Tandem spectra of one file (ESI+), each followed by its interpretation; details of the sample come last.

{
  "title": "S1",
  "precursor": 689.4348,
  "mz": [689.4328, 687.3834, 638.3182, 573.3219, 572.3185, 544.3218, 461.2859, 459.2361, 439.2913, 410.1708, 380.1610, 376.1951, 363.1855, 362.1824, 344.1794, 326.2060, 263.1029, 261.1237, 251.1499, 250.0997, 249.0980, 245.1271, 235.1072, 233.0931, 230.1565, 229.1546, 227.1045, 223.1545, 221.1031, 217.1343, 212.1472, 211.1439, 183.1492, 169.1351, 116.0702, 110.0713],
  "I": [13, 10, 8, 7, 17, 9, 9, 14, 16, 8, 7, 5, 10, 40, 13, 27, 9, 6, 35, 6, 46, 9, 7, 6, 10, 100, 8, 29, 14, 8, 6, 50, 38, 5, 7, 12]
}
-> [M+H]+ of C34H56N8O7; a weak lead is CC(C)CC(N)C(=O)NC(Cc1cnc[nH]1)C(=O)NC(CC(C)C)C(=O)N1CCCC1C(=O)NC(CC(C)C)C(=O)N1CCCC1C(=O)O or something close to it. It comes off at 283 s.
Ranked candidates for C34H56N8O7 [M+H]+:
  CC(C)CC(N)C(=O)NC(Cc1cnc[nH]1)C(=O)NC(CC(C)C)C(=O)N1CCCC1C(=O)NC(CC(C)C)C(=O)N1CCCC1C(=O)O, p=0.13
  CC(C)CC(NC(=O)C1CCCN1C(=O)C(CC(C)C)NC(=O)C1CCCN1C(=O)C(CC(C)C)NC(=O)C(N)Cc1cnc[nH]1)C(=O)O, p=0.04
  other, p=0.83

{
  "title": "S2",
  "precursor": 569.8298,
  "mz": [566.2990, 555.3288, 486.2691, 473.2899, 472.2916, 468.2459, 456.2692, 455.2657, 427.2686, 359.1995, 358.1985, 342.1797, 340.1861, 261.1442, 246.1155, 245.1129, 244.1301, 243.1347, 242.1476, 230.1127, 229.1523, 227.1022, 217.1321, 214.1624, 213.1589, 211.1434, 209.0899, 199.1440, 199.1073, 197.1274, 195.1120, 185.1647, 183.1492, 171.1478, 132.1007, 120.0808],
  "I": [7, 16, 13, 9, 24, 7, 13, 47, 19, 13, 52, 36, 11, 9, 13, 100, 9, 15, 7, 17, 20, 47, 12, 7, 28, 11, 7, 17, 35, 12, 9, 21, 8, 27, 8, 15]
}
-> Small ions: 120.0808 C8H10N+. Possible markers: 120.0808 (phenylalanine immonium). No confident formula. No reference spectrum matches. It comes off at 311 s.

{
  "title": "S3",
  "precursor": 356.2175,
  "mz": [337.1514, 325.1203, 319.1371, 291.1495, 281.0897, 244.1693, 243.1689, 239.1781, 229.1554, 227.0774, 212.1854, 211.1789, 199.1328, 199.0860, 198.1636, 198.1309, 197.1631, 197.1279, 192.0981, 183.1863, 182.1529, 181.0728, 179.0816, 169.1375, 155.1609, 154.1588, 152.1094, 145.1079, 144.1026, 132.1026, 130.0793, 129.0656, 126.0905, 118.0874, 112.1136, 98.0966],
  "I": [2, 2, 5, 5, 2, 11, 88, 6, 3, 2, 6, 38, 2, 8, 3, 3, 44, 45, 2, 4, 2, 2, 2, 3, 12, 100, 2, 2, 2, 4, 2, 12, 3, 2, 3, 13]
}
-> Ion formula probably C17H30N3O5+. It comes off at 335 s.

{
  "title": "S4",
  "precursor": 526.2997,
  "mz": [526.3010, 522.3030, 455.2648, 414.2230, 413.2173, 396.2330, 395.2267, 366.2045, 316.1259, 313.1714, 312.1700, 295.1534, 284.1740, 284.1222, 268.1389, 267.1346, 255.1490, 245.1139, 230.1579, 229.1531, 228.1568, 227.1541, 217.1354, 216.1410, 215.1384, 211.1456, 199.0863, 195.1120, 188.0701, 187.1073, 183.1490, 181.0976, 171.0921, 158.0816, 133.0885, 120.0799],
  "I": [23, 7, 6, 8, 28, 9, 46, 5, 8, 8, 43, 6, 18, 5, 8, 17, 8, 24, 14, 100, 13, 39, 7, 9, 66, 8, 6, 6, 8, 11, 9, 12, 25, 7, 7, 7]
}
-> Small ions: 158.0816 C7H12NO3+, 120.0799 C8H10N+. No confident formula. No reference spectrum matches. It comes off at 337 s.

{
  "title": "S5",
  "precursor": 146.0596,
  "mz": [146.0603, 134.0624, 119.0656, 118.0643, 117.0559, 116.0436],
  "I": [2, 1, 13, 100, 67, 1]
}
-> Precursor loses CO to 118.0643. Ion formula probably C9H8NO+. This scan alone may not settle the call. It comes off at 340 s.

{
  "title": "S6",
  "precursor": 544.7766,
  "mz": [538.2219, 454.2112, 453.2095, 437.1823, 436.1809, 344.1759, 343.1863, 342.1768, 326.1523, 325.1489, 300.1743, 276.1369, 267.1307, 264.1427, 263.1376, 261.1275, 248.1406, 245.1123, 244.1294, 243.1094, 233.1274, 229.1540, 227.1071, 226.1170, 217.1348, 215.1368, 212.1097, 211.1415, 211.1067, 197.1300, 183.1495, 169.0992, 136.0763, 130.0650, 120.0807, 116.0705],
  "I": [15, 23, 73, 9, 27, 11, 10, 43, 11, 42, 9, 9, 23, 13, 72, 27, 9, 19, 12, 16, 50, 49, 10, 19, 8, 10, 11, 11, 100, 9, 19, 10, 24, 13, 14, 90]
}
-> Small ions: 136.0763 C8H10NO+, 120.0807 C8H10N+, 116.0705 C5H10NO2+. Possible markers: 136.0763 (tyrosine immonium). No confident formula. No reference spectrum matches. It comes off at 341 s.

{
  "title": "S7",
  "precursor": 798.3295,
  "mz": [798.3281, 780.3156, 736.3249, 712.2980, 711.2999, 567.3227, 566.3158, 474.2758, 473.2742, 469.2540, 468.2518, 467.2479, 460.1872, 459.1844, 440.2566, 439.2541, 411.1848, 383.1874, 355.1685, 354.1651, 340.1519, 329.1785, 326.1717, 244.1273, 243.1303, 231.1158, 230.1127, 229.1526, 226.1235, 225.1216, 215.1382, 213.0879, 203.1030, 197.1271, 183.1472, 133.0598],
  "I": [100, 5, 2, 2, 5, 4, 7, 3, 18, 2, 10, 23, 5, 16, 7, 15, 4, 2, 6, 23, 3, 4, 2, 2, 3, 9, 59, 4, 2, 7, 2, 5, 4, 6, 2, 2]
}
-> Ion formula probably C35H49N7NaO13+. It comes off at 346 s.

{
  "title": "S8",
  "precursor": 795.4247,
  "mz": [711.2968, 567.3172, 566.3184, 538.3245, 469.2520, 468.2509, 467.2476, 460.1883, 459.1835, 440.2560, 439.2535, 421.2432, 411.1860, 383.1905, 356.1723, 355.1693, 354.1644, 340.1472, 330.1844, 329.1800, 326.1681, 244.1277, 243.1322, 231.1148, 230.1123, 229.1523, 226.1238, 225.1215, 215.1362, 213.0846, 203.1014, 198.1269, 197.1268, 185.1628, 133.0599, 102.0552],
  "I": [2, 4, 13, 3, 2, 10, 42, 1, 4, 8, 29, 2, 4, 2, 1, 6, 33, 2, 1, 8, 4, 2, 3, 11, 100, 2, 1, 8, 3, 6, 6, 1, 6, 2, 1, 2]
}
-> Ion C36H59N8O12+, likely [M+H]+ of C36H58N8O12; structure open. It comes off at 347 s.
Ranked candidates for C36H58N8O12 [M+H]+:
  CCC(C)C(NC(=O)C(CCC(=O)O)NC(=O)C(CC(C)C)NC(=O)C1CCC(=O)N1)C(=O)NC(C(=O)N1CCCC1C(=O)NC(CC(N)=O)C(=O)O)C(C)C (in silico), p=0.08
  CCC(C)C(NC(=O)C1CCC(=O)N1)C(=O)NC(CCC(=O)O)C(=O)NC(C(=O)NC(C(=O)N1CCCC1C(=O)NC(CC(N)=O)C(=O)O)C(C)C)C(C)CC (in silico), p=0.03
  other, p=0.89

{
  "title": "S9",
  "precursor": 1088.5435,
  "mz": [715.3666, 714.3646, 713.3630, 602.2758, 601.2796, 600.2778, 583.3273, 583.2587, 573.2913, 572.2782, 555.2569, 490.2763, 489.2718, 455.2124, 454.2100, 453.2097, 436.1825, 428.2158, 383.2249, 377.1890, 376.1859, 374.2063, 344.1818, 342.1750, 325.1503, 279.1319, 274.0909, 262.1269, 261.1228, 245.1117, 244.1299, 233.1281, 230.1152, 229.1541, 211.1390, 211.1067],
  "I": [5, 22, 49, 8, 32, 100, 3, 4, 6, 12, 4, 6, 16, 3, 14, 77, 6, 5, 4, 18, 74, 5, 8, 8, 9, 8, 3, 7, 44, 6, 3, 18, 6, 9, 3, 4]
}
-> Main product ions: 261.1228 C14H17N2O3+, 245.1117 C10H17N2O5+, 233.1281 C13H17N2O2+, 229.1541 C11H21N2O3+. Ion formula probably C53H74N11O14+. It comes off at 347 s.

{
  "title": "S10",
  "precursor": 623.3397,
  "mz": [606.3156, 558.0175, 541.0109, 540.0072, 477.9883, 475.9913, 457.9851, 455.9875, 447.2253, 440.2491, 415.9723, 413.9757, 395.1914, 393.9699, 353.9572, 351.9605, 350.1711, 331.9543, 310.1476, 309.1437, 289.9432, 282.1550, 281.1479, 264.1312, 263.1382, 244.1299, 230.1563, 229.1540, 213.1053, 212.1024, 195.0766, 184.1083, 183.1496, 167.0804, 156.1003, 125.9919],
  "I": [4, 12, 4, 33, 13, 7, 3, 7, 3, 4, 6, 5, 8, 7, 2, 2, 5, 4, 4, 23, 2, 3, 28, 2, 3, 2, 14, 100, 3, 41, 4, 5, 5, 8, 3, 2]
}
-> Fragments: 229.1540 C11H21N2O3+, 212.1024 C9H14N3O3+. Ion formula probably C29H47N6O9+. It comes off at 355 s.

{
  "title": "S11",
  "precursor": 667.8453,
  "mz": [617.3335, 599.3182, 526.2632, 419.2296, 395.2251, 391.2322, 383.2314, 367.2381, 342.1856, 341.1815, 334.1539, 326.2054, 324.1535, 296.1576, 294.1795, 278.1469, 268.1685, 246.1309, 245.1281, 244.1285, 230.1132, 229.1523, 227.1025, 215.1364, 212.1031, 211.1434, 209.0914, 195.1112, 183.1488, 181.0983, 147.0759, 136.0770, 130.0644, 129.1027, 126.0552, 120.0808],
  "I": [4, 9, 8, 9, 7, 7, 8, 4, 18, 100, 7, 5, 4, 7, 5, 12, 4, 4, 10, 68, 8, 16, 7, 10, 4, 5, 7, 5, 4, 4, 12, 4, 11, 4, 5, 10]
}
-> Small ions: 147.0759 C5H11N2O3+, 130.0644 C9H8N+, 120.0808 C8H10N+. No confident formula. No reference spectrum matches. It comes off at 356 s.

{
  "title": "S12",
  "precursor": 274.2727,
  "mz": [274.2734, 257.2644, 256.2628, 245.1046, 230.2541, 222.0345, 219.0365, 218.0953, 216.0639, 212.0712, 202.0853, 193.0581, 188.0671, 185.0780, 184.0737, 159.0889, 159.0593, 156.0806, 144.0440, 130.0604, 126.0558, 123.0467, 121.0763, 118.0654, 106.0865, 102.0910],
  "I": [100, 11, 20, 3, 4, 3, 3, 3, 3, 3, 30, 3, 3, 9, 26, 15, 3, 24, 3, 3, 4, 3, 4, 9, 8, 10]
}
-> Precursor loses H2O to 256.2628. Small ions: 106.0865 C4H12NO2+. No confident formula. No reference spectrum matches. It comes off at 373 s.

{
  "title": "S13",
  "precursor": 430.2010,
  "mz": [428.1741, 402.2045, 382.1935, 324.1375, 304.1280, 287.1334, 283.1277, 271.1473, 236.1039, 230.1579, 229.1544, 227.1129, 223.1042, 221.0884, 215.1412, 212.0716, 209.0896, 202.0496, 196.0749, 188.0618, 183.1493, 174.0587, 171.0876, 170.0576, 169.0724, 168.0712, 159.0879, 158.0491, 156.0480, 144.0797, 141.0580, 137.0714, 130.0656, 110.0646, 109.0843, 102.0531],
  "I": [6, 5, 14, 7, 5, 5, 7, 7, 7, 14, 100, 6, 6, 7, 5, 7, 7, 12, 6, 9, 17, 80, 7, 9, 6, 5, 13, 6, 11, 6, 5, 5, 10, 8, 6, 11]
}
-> Ion formula probably C19H32N3O6S+. This scan alone may not settle the call. It comes off at 375 s.

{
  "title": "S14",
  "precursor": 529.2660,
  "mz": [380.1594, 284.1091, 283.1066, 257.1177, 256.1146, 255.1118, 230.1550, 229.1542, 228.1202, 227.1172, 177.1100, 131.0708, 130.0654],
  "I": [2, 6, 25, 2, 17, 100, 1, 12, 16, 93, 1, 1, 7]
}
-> Ion formula probably C27H37N4O7+. This ion alone may not settle the call. It comes off at 389 s.

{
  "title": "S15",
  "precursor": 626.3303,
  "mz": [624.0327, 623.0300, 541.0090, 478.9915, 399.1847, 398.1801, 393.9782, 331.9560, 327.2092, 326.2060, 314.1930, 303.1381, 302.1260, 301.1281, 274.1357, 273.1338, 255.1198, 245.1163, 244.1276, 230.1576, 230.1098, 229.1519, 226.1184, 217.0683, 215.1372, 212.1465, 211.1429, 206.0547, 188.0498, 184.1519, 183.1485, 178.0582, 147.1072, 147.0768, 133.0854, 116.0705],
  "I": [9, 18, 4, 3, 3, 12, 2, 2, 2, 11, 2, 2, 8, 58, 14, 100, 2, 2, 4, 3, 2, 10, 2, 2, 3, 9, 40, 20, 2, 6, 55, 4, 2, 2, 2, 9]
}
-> Ion C31H44N7O7+, likely [M+H]+ of C31H43N7O7; structure open. It comes off at 390 s.

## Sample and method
Organism or sample type: Staphylococcus aureus
Instrument: maXis
Preparation in this study: Supernatant adsorbed on XAD16 resin (4 h shaking), eluted with methanol, freeze-dried, resuspended; UPLC C18 (Kinetex 50x2.1 mm), maXis Q-TOF, ESI positive.
Method: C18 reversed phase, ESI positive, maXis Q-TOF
Material: culture supernatant XAD16 extract
Setting: anaerobic culture
Treatment: monoculture
Medium: BHI liquid medium
Strain: JE2
Title: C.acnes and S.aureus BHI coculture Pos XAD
